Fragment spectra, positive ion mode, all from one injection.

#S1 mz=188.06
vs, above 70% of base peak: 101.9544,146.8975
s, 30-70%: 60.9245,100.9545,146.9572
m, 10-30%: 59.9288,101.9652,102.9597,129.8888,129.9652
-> Likely inorganic or metal-containing ion. Retention 14.0 min.

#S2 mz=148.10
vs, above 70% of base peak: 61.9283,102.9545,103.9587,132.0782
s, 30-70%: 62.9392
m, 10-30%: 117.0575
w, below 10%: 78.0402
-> Likely inorganic or metal-containing ion. Retention 14.0 min.

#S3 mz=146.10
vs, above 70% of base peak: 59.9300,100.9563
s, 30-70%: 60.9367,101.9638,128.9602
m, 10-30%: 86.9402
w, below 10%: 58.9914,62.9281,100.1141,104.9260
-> Likely inorganic or metal-containing ion. Retention 14.0 min.

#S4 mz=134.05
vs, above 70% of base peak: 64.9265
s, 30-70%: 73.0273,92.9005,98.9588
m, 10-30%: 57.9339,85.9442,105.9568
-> Likely inorganic or metal-containing ion. Retention 14.0 min.

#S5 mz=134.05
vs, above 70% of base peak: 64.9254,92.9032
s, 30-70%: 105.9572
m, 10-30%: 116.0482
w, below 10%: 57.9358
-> Likely inorganic or metal-containing ion. Retention 14.0 min.

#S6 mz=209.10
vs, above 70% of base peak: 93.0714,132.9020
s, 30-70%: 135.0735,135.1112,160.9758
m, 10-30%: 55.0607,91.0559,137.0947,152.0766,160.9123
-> Likely inorganic or metal-containing ion. A better scan would help confirm this. Retention 14.0 min.

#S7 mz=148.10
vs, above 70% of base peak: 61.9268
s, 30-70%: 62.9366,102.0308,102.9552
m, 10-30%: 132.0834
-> Likely inorganic or metal-containing ion. A better scan would help confirm this. Retention 14.0 min.

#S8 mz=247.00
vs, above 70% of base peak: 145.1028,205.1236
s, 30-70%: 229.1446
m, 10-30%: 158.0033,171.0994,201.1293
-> Likely inorganic or metal-containing ion. A better scan would help confirm this. Retention 14.0 min.

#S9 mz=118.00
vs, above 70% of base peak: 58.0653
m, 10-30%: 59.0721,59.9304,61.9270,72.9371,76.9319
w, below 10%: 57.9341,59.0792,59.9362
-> Likely inorganic or metal-containing ion. A better scan would help confirm this. Retention 14.0 min.

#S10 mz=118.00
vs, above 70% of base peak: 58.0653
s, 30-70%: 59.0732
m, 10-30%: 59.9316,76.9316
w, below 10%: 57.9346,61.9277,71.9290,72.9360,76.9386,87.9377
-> Likely inorganic or metal-containing ion. A better scan would help confirm this. Retention 14.1 min.

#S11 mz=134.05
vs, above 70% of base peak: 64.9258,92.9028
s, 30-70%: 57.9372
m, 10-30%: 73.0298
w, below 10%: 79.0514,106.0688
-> Likely inorganic or metal-containing ion. Retention 14.0 min.

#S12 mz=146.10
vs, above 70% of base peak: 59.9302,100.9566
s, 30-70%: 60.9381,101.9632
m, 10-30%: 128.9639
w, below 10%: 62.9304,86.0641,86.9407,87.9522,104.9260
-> Likely inorganic or metal-containing ion. Retention 14.0 min.

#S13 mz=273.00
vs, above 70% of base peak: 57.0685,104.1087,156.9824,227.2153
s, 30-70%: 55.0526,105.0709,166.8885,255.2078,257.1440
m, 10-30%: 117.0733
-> Likely inorganic or metal-containing ion. A better scan would help confirm this. Retention 14.0 min.

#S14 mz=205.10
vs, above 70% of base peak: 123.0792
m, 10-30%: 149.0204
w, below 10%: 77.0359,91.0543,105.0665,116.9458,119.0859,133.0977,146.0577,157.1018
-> Small ions: 91.0543 C7H7+. Retention 14.0 min.

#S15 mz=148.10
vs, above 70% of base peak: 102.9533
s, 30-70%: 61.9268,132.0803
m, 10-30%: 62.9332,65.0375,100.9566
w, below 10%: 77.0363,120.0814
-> Likely inorganic or metal-containing ion. A better scan would help confirm this. Retention 14.0 min.

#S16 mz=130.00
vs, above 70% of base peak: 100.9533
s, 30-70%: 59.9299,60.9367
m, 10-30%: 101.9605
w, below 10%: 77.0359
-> Likely inorganic or metal-containing ion. Retention 14.0 min.

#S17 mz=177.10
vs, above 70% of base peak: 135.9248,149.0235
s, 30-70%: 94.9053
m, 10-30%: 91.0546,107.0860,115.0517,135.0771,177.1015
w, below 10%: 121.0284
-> Small ions: 107.0860 C8H11+. Retention 14.1 min.

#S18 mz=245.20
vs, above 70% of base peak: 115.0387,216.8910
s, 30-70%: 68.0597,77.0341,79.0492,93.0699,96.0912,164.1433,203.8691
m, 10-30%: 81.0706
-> Likely inorganic or metal-containing ion. A better scan would help confirm this. Retention 14.0 min.

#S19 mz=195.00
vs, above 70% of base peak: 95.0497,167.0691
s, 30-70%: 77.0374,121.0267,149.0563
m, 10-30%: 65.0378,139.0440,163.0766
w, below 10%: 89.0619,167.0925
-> No confident match or formula. Retention 14.0 min.

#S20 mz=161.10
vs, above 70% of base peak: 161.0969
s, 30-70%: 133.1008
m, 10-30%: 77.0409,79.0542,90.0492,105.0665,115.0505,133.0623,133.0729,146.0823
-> Unassigned. Retention 14.0 min.

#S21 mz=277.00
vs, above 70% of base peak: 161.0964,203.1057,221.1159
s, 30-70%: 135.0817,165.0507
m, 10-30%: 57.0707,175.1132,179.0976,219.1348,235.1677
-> No confident match or formula. Retention 14.0 min.

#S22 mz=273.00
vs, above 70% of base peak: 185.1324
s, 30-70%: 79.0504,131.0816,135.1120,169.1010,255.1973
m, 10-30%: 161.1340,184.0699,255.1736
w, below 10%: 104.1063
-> Likely inorganic or metal-containing ion. A better scan would help confirm this. Retention 14.0 min.

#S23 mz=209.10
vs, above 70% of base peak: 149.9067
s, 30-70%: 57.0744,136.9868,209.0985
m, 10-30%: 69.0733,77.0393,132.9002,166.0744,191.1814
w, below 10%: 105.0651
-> Likely inorganic or metal-containing ion. A better scan would help confirm this. Retention 14.0 min.

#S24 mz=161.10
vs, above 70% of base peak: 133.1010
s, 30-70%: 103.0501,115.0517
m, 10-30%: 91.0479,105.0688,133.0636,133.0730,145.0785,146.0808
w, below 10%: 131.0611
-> Unassigned. Retention 14.1 min.

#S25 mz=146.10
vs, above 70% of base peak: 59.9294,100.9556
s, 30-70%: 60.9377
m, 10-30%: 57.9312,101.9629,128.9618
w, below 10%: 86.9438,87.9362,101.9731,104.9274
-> Likely inorganic or metal-containing ion. Retention 14.0 min.

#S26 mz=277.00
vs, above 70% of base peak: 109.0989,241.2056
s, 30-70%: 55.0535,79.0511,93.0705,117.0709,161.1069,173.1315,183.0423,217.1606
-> Unknown. Retention 14.0 min.

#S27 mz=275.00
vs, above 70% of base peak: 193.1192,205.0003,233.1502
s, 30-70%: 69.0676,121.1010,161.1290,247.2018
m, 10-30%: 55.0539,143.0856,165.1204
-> Likely inorganic or metal-containing ion. A better scan would help confirm this. Retention 14.0 min.

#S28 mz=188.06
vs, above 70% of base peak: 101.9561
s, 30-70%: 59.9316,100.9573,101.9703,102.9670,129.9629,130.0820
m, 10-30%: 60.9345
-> Likely inorganic or metal-containing ion. Retention 14.0 min.

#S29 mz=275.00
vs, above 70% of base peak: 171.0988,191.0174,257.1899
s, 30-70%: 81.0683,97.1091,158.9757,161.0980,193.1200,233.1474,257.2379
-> Likely inorganic or metal-containing ion. A better scan would help confirm this. Retention 14.0 min.

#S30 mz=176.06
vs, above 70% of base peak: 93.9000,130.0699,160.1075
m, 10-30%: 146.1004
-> Likely inorganic or metal-containing ion. A better scan would help confirm this. Retention 14.0 min.

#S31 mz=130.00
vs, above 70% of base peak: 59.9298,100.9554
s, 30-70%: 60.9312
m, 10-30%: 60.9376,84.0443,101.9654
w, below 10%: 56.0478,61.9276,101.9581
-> Likely inorganic or metal-containing ion. Retention 14.0 min.

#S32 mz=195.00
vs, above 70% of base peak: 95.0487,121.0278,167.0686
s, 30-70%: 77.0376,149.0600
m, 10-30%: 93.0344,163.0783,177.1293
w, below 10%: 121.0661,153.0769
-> No annotation. Retention 14.0 min.

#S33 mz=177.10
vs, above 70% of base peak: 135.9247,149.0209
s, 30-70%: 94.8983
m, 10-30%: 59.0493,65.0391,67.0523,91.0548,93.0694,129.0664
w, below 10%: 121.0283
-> Small ions: 93.0694 C7H9+, 59.0493 C3H7O+. Retention 14.0 min.

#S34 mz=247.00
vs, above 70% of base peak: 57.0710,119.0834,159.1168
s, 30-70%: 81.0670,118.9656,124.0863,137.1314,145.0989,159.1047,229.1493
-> Likely inorganic or metal-containing ion. A better scan would help confirm this. Retention 14.0 min.

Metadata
Organism or sample type: Mus musculus
Mass spectrometer: ABI Sciex 5600 TripleTOF
Preparation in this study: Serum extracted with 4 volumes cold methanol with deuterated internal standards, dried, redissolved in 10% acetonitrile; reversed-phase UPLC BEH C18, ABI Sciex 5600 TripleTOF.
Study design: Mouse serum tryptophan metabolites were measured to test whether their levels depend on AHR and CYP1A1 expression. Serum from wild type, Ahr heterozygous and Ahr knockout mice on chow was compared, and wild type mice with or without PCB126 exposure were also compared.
Treatment: none (chow diet)
Material: serum
Genotype: Ahr heterozygous (Ahr+/-)
Sample: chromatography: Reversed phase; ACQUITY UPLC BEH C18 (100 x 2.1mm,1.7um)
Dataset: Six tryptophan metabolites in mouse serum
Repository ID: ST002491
